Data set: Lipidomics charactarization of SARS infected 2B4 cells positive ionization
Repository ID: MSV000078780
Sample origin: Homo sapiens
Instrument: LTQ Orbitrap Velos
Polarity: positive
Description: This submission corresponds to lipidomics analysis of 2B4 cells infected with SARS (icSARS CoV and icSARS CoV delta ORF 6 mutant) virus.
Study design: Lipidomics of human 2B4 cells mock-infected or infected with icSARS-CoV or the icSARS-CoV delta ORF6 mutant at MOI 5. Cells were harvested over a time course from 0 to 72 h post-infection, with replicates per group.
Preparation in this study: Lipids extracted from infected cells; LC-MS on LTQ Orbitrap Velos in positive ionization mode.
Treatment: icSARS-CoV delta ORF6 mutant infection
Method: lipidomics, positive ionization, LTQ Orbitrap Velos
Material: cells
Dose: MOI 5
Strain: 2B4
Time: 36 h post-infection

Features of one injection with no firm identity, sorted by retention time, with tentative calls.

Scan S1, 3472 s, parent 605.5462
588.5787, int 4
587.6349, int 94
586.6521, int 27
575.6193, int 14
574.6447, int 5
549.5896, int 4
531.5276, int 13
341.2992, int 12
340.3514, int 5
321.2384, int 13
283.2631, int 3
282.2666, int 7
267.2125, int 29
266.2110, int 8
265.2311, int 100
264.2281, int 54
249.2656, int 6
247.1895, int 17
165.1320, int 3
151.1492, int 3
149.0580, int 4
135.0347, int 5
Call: Best ion formula, uncertain: C39H73O4+. This scan alone may not settle the call. Some main peaks are unassigned, so the spectrum may be mixed.

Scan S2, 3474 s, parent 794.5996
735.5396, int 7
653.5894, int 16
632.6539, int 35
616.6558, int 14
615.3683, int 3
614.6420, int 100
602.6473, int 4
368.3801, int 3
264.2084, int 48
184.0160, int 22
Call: Composition C46H85NO7P+; not identified further. This scan alone may not settle the call.

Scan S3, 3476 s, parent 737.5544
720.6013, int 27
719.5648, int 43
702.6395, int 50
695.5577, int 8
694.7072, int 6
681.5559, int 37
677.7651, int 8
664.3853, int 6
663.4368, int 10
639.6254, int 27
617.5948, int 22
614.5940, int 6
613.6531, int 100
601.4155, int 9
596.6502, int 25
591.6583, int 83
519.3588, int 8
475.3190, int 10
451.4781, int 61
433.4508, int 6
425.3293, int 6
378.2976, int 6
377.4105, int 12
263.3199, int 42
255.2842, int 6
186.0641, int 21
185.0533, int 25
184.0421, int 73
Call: Best ion formula, uncertain: C42H78N2O6P+. This scan alone may not settle the call. Some main peaks are unassigned, so the spectrum may be mixed.

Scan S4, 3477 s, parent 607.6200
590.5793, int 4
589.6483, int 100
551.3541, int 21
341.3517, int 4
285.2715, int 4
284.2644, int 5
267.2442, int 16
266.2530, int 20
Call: Best ion formula, uncertain: C40H80NO2+. The selected precursor is its M+1 isotope peak.

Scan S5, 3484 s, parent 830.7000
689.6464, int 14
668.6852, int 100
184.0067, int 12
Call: Likely formula C48H95NO9 ([M+H]+, ion C48H96NO9+). This scan alone may not settle the call. (p = 0.72).
Peak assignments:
184.0067 C3H6NO8+
668.6852 C43H90NO3+
689.6464 C45H85O4+

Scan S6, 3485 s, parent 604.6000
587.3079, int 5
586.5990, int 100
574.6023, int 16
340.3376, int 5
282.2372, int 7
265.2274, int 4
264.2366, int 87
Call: Best ion formula, uncertain: C40H78NO2+. This scan alone may not settle the call. Some main peaks are unassigned, so the spectrum may be mixed.

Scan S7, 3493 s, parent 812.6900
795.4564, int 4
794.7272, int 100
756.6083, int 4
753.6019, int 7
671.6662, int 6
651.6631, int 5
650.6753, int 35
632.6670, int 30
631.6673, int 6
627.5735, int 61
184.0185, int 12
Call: Best ion formula, uncertain: C48H94NO8+. This scan alone may not settle the call. (p = 0.74).
Peak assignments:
631.6673 C44H87O+
632.6670 C43H86NO+
650.6753 C43H88NO2+
651.6631 C43H87O3+
671.6662 C46H87O2+

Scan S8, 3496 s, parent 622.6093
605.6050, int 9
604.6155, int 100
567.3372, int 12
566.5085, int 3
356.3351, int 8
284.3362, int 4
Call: Composition C40H80NO3+; not identified further. This scan alone may not settle the call.

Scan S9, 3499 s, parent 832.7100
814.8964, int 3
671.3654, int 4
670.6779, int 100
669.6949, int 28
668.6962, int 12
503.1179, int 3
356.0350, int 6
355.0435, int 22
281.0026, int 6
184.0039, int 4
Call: Likely the lipid HexCer 42:0;O3 (C48H95NO9, [M+H]+). The selected precursor is its M+2 isotope peak. (p = 0.73)

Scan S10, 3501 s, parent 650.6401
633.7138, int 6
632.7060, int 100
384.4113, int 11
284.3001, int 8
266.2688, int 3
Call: Composition C42H84NO3+; not identified further. This scan alone may not settle the call.

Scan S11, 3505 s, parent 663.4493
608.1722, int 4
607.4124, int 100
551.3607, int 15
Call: Composition C42H64O4P+; not identified further. This scan alone may not settle the call.

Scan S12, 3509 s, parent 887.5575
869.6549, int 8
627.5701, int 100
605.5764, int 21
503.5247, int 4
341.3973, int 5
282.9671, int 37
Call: Likely formula C45H85O13P ([M+Na]+, ion C45H85NaO13P+). This scan alone may not settle the call. (p = 0.84)

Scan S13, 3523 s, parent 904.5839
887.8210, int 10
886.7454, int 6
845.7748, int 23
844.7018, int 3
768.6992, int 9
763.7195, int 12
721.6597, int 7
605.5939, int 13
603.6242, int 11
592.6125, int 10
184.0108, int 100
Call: A weak lead: PI 38:4, C47H83O13P, [M+NH4]+. This scan alone may not settle the call. (p = 0.69).
Peak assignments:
605.5939 C44H77+

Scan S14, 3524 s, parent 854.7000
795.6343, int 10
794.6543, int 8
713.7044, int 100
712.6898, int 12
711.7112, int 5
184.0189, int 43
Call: Best ion formula, uncertain: C50H97NO7P+. This scan alone may not settle the call. (p = 0.62)

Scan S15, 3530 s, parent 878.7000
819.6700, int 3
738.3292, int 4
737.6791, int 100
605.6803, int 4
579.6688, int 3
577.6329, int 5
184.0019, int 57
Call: Best ion formula, uncertain: C52H97NO7P+. This scan alone may not settle the call. (p = 0.66).
Peak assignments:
737.6791 C50H89O3+

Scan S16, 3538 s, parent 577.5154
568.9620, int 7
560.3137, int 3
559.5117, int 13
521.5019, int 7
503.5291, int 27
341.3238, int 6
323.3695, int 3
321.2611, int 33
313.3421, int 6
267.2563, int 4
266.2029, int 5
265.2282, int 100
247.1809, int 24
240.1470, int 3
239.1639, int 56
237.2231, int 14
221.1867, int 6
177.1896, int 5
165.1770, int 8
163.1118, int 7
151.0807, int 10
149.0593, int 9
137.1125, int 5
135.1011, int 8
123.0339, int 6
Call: Composition C37H69O4+; not identified further. This scan alone may not settle the call.

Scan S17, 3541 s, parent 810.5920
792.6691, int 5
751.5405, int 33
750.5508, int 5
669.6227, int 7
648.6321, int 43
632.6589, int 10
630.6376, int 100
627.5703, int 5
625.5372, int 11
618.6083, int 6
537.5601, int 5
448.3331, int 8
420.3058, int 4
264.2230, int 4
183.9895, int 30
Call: Best ion formula, uncertain: C46H85NO8P+. This scan alone may not settle the call.

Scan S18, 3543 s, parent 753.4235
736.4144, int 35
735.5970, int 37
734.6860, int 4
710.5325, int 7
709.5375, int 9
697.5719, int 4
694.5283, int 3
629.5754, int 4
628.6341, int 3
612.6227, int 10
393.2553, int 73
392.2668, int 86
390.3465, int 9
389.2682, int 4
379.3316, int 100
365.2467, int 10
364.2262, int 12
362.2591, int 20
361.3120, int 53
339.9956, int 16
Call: Candidate ion formulas, none certain: C36H65O16+ (score 0.17, explains 71%).

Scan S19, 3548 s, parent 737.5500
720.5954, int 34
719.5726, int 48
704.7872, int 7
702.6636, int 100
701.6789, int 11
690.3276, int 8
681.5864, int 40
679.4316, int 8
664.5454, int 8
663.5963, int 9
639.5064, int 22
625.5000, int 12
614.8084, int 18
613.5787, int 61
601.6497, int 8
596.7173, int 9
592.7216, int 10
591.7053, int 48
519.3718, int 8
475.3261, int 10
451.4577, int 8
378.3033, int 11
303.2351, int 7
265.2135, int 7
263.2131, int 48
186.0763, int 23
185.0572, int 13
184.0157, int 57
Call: Best ion formula, uncertain: C42H78N2O6P+. This scan alone may not settle the call.
